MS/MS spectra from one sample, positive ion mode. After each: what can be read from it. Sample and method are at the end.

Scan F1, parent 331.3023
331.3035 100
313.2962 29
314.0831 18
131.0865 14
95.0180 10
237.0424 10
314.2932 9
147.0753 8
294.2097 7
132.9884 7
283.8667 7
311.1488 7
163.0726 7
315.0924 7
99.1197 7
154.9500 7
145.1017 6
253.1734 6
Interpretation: By mass alone: 145.1017 C11H13+. Retention time: 8.1 min.

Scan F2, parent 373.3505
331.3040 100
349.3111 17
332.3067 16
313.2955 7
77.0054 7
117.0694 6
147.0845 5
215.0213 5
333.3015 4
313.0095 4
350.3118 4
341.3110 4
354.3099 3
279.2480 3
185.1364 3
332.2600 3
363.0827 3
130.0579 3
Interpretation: Mass differences fit C3H6 to 331.3040. By mass alone: 117.0694 C9H9+. Retention time: 8.2 min.

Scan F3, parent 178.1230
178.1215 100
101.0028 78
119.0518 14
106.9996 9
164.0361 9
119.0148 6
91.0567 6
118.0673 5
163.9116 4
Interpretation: Ion formula probably C11H16NO+. A better scan would help confirm this. Retention time: 8.2 min.

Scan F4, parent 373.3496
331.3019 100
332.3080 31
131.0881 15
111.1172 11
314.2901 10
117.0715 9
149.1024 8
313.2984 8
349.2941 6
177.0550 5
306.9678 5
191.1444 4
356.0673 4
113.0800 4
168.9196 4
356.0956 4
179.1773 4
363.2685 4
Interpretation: Mass differences fit C3H6 to 331.3019. By mass alone: 111.1172 C8H15+. Retention time: 8.3 min.

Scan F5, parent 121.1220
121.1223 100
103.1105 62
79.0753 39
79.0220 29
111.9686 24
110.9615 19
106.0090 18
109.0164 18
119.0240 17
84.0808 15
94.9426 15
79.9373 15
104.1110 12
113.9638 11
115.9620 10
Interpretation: Mass differences fit H2O to 103.1105, C3H6 to 79.0753. By mass alone: 103.1105 C6H15O+. Retention time: 8.3 min.

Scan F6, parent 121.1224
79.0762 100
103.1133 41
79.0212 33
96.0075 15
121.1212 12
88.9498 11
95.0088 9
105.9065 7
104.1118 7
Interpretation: Mass differences fit C3H6 to 79.0762. Retention time: 8.4 min.

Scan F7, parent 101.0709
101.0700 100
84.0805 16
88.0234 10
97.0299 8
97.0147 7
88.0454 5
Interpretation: Ion formula probably C4H9N2O+. Retention time: 8.4 min.

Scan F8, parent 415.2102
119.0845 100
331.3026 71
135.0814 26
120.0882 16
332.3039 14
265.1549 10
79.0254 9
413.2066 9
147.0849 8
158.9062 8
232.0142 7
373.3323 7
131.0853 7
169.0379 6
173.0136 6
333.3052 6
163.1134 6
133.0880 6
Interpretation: Ion formula probably C24H31O6+. Retention time: 8.5 min.

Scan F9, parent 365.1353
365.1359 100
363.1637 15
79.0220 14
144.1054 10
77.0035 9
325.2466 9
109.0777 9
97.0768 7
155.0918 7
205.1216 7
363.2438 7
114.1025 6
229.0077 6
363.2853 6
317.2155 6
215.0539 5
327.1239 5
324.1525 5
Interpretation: The ion is C20H22NaO5+. Another ion of the same compound would help confirm this. Retention time: 8.5 min.

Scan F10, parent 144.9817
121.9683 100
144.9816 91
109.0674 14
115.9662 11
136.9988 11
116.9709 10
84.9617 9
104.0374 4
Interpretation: Ion formula probably C5H2N2NaS+. A better scan would help confirm this. Some main peaks are unassigned, so the spectrum may be mixed. Retention time: 8.5 min.

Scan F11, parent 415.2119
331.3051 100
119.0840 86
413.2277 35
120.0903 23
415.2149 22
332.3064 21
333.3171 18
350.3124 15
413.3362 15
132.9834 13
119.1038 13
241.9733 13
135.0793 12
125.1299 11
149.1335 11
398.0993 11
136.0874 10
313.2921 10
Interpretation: Ion formula probably C24H31O6+. Some main peaks are unassigned, so the spectrum may be mixed. Retention time: 8.5 min.

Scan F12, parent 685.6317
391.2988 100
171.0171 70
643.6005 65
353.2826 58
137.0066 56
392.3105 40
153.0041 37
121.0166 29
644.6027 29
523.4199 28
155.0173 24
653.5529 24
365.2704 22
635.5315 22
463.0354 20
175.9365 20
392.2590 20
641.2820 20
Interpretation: Unknown. Retention time: 8.5 min.

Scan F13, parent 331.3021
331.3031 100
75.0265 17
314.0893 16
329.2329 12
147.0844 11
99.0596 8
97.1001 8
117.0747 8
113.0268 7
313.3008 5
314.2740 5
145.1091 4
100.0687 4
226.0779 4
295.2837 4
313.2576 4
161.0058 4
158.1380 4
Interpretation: Mass differences fit NH3 to 314.2740. By mass alone: 97.1001 C7H13+. Retention time: 8.6 min.

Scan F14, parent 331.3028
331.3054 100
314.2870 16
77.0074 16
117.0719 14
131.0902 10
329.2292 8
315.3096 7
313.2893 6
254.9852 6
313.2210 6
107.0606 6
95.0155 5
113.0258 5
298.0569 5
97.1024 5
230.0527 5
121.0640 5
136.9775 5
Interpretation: Unknown. Retention time: 8.6 min.

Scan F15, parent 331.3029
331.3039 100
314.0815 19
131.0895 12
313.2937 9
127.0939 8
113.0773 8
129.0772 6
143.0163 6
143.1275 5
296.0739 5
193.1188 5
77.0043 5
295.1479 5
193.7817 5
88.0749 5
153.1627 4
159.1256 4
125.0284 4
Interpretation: By mass alone: 143.1275 C6H15N4+, 88.0749 C4H10NO+. Retention time: 8.6 min.

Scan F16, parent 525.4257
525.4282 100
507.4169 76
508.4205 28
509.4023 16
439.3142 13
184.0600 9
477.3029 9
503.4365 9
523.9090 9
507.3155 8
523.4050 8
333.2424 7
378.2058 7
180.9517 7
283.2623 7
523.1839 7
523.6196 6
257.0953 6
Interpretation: Ion formula probably C30H57N2O5+. (p = 0.59). Retention time: 8.6 min.
Fragment ions: m/z 184.0600 C8H10NO4+; m/z 283.2623 C18H35O2+; m/z 439.3142 C24H43N2O5+ (C6H14 lost); m/z 507.4169 C30H55N2O4+ (H2O lost); m/z 509.4023 C30H55NO5+•; m/z 525.4282 precursor

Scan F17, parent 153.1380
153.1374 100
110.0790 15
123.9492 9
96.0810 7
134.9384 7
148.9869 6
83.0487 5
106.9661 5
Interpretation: Ion formula probably C9H17N2+. Retention time: 8.6 min.

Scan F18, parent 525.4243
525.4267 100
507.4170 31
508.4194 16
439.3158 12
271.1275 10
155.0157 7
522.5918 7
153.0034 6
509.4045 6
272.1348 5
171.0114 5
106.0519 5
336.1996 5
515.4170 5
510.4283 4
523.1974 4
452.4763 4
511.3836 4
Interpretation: Candidate ion formulas, none certain: C30H57N2O5+ 0.52. The first would be C30H56N2O5 as [M+H]+. Assuming C30H57N2O5+: fragments: 507.4170 C30H55N2O4+, 439.3158 C24H43N2O5+, 271.1275 C12H19N2O5+. Retention time: 8.7 min.

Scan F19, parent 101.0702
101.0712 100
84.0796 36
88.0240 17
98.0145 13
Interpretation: Ion formula probably C4H9N2O+. A better scan would help confirm this. Retention time: 8.7 min.

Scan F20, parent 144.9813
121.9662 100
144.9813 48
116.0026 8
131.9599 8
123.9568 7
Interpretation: Reads as inorganic or metal-containing ion. (p = 0.80). Retention time: 8.7 min.

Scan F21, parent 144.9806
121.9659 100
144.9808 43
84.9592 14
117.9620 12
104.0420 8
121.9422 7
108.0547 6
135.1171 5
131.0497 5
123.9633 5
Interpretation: Reads as inorganic or metal-containing ion. A better scan would help confirm this. (p = 0.73). Retention time: 8.7 min.

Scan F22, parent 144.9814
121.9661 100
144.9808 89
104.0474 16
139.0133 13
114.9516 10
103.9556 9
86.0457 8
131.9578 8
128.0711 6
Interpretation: Reads as inorganic or metal-containing ion. A better scan would help confirm this. (p = 0.74). Retention time: 8.8 min.

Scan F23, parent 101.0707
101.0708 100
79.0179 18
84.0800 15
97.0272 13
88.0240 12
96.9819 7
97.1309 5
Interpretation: Ion formula probably C4H9N2O+. Retention time: 8.8 min.

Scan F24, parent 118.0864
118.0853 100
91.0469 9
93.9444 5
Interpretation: Ion formula probably C5H12NO2+. A better scan would help confirm this. Retention time: 8.8 min.

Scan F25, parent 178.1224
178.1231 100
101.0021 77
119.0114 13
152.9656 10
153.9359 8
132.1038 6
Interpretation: Ion formula probably C11H16NO+. Retention time: 8.8 min.

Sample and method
Mass spectrometer: maXis
Sample metadata: run type: blank
Dataset: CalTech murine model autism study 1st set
